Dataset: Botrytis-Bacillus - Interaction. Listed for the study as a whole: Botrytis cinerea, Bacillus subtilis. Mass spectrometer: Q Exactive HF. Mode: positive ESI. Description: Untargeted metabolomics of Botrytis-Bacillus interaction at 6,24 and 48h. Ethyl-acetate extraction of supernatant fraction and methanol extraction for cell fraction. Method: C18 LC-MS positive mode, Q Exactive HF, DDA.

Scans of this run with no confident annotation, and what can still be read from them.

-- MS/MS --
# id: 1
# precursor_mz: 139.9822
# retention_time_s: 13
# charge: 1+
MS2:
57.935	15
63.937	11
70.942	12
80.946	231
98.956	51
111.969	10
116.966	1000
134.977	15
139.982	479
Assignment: Likely inorganic or metal-containing ion. (p = 0.80)

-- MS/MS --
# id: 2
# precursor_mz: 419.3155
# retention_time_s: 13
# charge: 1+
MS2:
57.071	472 = C4H9+
59.970	47
71.086	1000 = C5H11+
76.987	38
85.102	500 = C6H13+
95.101	39
149.023	806 = C8H5O3+
177.831	41
197.030	37
222.114	40
239.934	43
Assignment: Likely formula C26H42O4 ([M+H]+, ion C26H43O4+). Likely class: Benzene and substituted derivatives. (p = 0.97).
Possible structures for C26H42O4 [M+H]+ (probability): 30% Diisononyl phthalate, CC(C)CCCCCCOC(=O)c1ccccc1C(=O)OCCCCCCC(C)C; 5% Bis(3,5,5-trimethylhexyl) phthalate, CC(CCOC(=O)c1ccccc1C(=O)OCCC(C)CC(C)(C)C)CC(C)(C)C; 3% bis(2,4-dimethylheptyl) benzene-1,2-dicarboxylate, CCCC(C)CC(C)COC(=O)c1ccccc1C(=O)OCC(C)CC(C)CCC; 62% something else

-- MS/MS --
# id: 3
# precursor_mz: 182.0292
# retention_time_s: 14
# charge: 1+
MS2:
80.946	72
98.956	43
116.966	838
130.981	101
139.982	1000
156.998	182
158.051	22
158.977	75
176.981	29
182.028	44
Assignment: Likely inorganic or metal-containing ion. (p = 0.80)

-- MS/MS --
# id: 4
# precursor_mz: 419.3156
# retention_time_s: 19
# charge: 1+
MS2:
57.071	490 = C4H9+
71.086	1000 = C5H11+
85.102	542 = C6H13+
116.900	39
149.024	786 = C8H5O3+
149.119	46
222.269	177
Assignment: Likely formula C26H42O4 ([M+H]+, ion C26H43O4+). Likely class: Benzene and substituted derivatives. (p = 0.97).
Possible structures for C26H42O4 [M+H]+ (probability): 30% Diisononyl phthalate, CC(C)CCCCCCOC(=O)c1ccccc1C(=O)OCCCCCCC(C)C; 5% Bis(3,5,5-trimethylhexyl) phthalate, CC(CCOC(=O)c1ccccc1C(=O)OCCC(C)CC(C)(C)C)CC(C)(C)C; 3% bis(2,4-dimethylheptyl) benzene-1,2-dicarboxylate, CCCC(C)CC(C)COC(=O)c1ccccc1C(=O)OCC(C)CC(C)CCC; 62% something else

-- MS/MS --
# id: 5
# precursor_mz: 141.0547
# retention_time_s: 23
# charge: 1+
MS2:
53.039	308 = C4H5+ (C3H4O3 lost)
55.055	187 = C4H7+ (C3H2O3 lost)
56.965	18
67.055	242 = C5H7+ (C2H2O3 lost)
69.034	33
69.070	17
71.050	37
79.055	46 = C6H7+ (CH2O3 lost)
80.946	57
81.034	1000 = C5H5O+ (C2H4O2 lost)
85.065	100 = C5H9O+ (C2O2 lost)
95.050	336 = C6H7O+ (CH2O2 lost)
97.029	57 = C5H5O2+ (C2H4O lost)
97.065	77 = C6H9O+ (CO2 lost)
109.029	103 = C6H5O2+ (CH4O lost)
113.024	23
113.060	135 = C6H9O2+ (CO lost)
116.966	180
123.044	316 = C7H7O2+ (H2O lost)
130.982	183
131.953	39
141.055	736 = precursor
Assignment: Likely formula C7H8O3 ([M+H]+, ion C7H9O3+). (p = 0.71).
Possible structures for C7H8O3 [M+H]+ (probability): 10% COCc1ccc(C=O)o1; 4% 4-methoxycyclohex-4-ene-1,2-dione, COC1=CCC(=O)C(=O)C1; 3% 4-methoxycyclohex-4-ene-1,3-dione, COC1=CCC(=O)CC1=O; 83% something else

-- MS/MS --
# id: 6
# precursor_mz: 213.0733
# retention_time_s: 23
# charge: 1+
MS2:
71.959	31
72.081	124
81.034	29
87.905	28
88.076	37
111.044	37
114.055	26
125.071	142
130.982	95
144.997	217
150.029	26
151.036	44 = C6H8NaO3+ (C2H6O2 lost)
181.047	1000 = C7H10NaO4+ (CH4O lost)
184.992	82
195.075	157
195.093	95
213.073	567 = precursor
Assignment: Likely formula C8H14O5 ([M+Na]+, ion C8H14NaO5+). A better scan would help confirm this. (p = 0.84)

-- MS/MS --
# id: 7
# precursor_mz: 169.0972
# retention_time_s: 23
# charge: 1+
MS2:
67.055	18
70.066	863 = C4H8N+ pyrrolinium (proline/pyrrolidine immonium)
72.045	68 = C3H6NO+ (C5H7NO lost)
95.049	22
95.086	13
96.081	39 = C6H10N+ (C2H3NO2 lost)
98.061	180 = C5H8NO+ (C3H5NO lost)
109.065	14
111.045	22
113.108	20
123.044	56 = C7H7O2+ (CH6N2 lost)
124.112	15
125.108	31
130.981	22
133.029	19
141.074	29
141.102	89 = C7H13N2O+ (CO lost)
144.997	16
145.998	15
151.039	23
152.071	29
169.097	1000 = precursor
Assignment: [M+H]+ of C8H12N2O2, probably Cyclo(-Ala-Pro), CC1N=C(O)C2CCCN2C1=O. Likely class: Carboxylic acids and derivatives. (p = 0.70).
Possible structures for C8H12N2O2 [M+H]+ (probability): 70% Cyclo(-Ala-Pro), CC1N=C(O)C2CCCN2C1=O; 30% something else

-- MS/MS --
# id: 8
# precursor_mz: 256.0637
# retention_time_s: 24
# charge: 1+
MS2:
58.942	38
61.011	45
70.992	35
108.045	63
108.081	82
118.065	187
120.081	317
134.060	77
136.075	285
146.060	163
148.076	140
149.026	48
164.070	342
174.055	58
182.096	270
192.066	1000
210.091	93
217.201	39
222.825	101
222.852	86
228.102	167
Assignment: Fragments with one fitting formula: 146.060 C9H8NO+, 134.060 C8H8NO+, 120.081 C8H10N+, 118.065 C8H8N+, 108.081 C7H10N+, 108.045 C6H6NO+. Possible markers: 120.081 (phenylalanine immonium). Formula: undetermined. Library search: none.
